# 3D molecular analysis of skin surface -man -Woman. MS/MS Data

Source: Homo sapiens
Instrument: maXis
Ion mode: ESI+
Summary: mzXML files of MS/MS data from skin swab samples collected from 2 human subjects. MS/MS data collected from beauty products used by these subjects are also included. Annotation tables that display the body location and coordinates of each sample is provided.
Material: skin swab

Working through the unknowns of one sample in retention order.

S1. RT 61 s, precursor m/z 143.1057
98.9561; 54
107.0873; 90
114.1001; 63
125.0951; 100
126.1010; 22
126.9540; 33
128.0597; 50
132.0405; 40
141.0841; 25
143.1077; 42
Mass differences fit H2O to 125.0951. [M+H]+ of C8H14O2; best candidate, uncertain: gamma-Octanolactone, CCCCC1CCC(=O)O1. Much of the strong signal is not assigned to this ion.

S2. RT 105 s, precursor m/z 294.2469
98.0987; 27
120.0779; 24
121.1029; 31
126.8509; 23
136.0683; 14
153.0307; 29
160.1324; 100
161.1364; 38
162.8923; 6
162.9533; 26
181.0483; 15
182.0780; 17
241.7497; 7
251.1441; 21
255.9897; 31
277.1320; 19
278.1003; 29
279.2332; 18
Best ion formula, uncertain: C14H33N2O4+. What was isolated is the M+1 isotope of that ion.

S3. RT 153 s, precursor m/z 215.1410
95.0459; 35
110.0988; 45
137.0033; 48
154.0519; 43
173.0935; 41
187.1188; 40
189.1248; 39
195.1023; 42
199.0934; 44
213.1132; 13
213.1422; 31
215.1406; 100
Mass differences fit C3H6 to 173.0935. Best ion formula, uncertain: C10H19N2O3+. A better scan would help confirm this. Much of the strong signal is not assigned to this ion.

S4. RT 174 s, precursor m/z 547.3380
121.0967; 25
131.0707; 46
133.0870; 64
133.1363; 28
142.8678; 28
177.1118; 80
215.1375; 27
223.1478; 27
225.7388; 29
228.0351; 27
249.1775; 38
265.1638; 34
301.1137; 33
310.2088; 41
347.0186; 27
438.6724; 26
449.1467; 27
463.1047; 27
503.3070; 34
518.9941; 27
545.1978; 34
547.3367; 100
[M+H]+ of C24H50O13, probably dodecaethylene glycol, OCCOCCOCCOCCOCCOCCOCCOCCOCCOCCOCCOCCO. Much of the strong signal is not assigned to this ion.

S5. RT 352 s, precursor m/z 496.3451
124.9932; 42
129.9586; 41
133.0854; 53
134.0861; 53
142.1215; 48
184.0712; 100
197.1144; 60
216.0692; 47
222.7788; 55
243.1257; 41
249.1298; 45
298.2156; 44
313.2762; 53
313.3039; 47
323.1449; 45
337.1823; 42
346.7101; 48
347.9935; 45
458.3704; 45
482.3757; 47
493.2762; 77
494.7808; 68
Best ion formula, uncertain: C24H51NO7P+. A better scan would help confirm this.
